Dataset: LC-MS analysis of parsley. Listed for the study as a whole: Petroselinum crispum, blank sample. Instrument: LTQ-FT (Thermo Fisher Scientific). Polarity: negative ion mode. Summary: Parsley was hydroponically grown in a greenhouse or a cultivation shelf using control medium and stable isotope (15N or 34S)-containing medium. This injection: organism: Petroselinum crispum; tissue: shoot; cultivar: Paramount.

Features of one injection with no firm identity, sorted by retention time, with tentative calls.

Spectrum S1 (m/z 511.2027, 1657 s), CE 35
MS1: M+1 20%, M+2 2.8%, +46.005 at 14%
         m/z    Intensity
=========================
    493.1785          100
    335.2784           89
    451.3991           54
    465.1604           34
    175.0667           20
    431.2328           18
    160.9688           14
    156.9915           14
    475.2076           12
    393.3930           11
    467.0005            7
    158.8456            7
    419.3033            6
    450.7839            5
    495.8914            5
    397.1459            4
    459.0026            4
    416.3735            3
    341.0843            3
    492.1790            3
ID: Tentative composition C21H35O14-. Some main peaks are unassigned, so the spectrum may be mixed.

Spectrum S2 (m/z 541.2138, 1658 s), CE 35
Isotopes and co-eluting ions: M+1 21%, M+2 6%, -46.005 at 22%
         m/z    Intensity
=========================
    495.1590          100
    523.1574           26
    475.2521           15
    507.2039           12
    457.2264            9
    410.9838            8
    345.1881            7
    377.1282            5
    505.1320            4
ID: Tentative composition C22H37O15-. This scan alone may not settle the call. Some main peaks are unassigned, so the spectrum may be mixed.

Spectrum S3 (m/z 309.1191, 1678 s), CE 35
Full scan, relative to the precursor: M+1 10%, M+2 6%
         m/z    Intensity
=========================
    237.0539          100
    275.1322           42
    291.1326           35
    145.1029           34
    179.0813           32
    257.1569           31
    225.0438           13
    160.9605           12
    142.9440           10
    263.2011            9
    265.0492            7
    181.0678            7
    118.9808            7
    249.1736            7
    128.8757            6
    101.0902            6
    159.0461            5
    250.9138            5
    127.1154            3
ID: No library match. No formula scored well. Losses from the precursor: H2S to 275.1322.

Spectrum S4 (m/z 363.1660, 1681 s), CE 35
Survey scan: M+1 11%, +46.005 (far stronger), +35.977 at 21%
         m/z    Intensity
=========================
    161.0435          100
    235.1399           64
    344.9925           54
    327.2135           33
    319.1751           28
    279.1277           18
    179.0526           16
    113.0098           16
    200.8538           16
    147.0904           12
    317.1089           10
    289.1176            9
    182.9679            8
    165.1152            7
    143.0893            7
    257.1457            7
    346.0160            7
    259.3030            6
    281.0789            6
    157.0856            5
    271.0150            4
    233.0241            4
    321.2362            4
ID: Tentative composition C16H27O9-. This ion alone may not settle the call. Some main peaks are unassigned, so the spectrum may be mixed.

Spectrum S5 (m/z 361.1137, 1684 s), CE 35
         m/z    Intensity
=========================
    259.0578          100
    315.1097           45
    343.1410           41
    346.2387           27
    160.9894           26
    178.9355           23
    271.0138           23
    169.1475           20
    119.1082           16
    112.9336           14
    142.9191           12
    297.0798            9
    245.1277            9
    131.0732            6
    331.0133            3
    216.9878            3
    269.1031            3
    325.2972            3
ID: Tentative composition C15H21O10-. Some main peaks are unassigned, so the spectrum may be mixed. The spectrum may be mixed.

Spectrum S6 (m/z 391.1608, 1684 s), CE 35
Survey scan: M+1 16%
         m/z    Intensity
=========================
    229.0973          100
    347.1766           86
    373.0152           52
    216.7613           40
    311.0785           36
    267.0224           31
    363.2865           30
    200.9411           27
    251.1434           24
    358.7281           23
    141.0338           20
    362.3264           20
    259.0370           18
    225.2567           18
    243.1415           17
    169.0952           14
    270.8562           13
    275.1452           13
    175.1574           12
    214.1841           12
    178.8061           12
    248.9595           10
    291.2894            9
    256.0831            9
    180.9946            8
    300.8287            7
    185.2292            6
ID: Tentative composition C17H27O10-. Some main peaks are unassigned, so the spectrum may be mixed.

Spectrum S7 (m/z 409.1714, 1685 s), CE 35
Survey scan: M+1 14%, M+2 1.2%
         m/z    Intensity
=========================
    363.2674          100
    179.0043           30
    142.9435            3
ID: The ion is C17H29O11-. This scan alone may not settle the call. Some main peaks are unassigned, so the spectrum may be mixed.

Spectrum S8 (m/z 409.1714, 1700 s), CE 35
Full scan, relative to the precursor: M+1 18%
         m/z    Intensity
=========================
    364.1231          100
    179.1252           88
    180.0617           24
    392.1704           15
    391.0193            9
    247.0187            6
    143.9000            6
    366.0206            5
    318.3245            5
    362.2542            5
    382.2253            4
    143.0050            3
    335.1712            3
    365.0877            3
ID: Tentative composition C17H29O11-. This scan alone may not settle the call. Some main peaks are unassigned, so the spectrum may be mixed.

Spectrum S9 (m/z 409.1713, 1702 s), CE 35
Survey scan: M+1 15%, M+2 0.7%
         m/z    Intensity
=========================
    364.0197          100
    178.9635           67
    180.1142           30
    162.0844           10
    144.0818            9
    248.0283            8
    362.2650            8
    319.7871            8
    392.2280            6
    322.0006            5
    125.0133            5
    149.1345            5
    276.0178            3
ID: Tentative composition C17H29O11-. This scan alone may not settle the call. Some main peaks are unassigned, so the spectrum may be mixed.

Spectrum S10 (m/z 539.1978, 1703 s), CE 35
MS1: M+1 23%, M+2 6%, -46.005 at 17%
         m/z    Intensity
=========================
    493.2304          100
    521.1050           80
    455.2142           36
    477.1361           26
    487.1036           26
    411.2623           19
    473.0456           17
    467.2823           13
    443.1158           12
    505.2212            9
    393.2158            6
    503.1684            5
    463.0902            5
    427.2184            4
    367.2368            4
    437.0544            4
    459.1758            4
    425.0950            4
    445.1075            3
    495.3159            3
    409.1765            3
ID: Tentative composition C22H35O15-. This scan alone may not settle the call. Some main peaks are unassigned, so the spectrum may be mixed.

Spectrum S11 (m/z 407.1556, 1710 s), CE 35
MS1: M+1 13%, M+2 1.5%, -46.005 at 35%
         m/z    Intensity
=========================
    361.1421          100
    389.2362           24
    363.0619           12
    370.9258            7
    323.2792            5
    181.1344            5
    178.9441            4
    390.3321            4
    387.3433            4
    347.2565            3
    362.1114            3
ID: Tentative composition C17H27O11-. This scan alone may not settle the call. Some main peaks are unassigned, so the spectrum may be mixed.

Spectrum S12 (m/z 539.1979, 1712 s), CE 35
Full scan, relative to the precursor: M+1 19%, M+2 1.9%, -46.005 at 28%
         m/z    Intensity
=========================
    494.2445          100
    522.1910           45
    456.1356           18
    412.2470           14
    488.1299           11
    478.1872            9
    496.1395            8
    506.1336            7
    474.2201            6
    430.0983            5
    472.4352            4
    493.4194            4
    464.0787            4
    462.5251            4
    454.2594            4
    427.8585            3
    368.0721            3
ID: Tentative composition C22H35O15-. This scan alone may not settle the call. Some main peaks are unassigned, so the spectrum may be mixed.

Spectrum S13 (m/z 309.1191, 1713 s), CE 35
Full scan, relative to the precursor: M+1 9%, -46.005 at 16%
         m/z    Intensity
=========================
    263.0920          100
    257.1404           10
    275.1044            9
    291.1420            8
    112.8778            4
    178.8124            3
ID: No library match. Tentative formulas, best first: C13H17N4O5- (score 0.08, explains 30%).

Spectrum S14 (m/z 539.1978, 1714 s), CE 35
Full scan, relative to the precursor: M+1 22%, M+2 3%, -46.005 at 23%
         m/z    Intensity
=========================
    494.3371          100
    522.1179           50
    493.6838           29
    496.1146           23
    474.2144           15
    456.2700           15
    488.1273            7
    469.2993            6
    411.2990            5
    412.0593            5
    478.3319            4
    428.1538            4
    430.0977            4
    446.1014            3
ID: Tentative composition C22H35O15-. This scan alone may not settle the call. Some main peaks are unassigned, so the spectrum may be mixed.

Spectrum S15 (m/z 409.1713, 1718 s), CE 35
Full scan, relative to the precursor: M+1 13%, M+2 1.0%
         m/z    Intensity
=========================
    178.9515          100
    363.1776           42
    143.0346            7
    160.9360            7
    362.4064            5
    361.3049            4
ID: Tentative composition C17H29O11-. This scan alone may not settle the call. Some main peaks are unassigned, so the spectrum may be mixed.
